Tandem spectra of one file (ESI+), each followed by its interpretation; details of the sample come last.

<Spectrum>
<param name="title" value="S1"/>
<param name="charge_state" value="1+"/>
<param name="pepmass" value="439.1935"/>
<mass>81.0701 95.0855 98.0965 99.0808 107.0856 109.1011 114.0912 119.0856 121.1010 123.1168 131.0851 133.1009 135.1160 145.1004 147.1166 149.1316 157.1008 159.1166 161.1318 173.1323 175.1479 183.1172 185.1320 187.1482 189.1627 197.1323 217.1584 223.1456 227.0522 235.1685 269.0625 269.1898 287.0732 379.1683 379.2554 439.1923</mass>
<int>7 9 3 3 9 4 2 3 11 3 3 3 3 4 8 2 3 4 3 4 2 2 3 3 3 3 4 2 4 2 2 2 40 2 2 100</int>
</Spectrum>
Fragments with one fitting formula: 173.1323 C13H17+, 159.1166 C12H15+, 157.1008 C12H13+, 131.0851 C10H11+, 119.0856 C9H11+, 114.0912 C6H12NO+, 109.1011 C8H13+, 107.0856 C8H11+, 99.0808 C6H11O+, 98.0965 C6H12N+, 95.0855 C7H11+, 81.0701 C6H9+. Retention time: 227 s.

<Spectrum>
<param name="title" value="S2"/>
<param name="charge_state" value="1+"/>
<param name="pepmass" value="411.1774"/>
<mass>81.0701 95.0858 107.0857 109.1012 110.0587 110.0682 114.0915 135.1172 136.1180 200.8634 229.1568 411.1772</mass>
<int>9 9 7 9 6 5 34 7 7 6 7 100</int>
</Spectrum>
Fragments with one fitting formula: 114.0915 C6H12NO+, 109.1012 C8H13+, 107.0857 C8H11+, 95.0858 C7H11+, 81.0701 C6H9+. Retention time: 230 s.

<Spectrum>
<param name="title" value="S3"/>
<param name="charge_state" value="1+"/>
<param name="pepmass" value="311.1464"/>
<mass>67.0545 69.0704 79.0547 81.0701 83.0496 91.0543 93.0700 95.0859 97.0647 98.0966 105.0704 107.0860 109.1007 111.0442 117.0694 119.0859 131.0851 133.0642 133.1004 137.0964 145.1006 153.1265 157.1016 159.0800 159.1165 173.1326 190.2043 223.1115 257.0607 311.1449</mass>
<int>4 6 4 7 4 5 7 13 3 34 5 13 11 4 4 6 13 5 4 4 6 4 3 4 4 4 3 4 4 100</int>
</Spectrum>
Fragments with one fitting formula: 173.1326 C13H17+, 159.1165 C12H15+, 157.1016 C12H13+, 137.0964 C9H13O+, 131.0851 C10H11+, 119.0859 C9H11+, 117.0694 C9H9+, 111.0442 C6H7O2+, 109.1007 C8H13+, 107.0860 C8H11+, 105.0704 C8H9+, 98.0966 C6H12N+, 97.0647 C6H9O+, 95.0859 C7H11+, 93.0700 C7H9+, 91.0543 C7H7+, 83.0496 C5H7O+, 81.0701 C6H9+, 79.0547 C6H7+, 69.0704 C5H9+, 67.0545 C5H7+. Often a marker: 91.0543 (benzyl or tropylium); isomers are possible. Retention time: 231 s.

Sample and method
Organism: Euphorbiaceae
Mass spectrometer: Q-Exactive Plus
Preparation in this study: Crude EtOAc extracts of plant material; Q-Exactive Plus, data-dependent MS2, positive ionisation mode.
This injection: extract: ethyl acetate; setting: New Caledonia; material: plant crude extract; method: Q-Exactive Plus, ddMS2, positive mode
Title: New Caledonian Euphorbiaceae part1
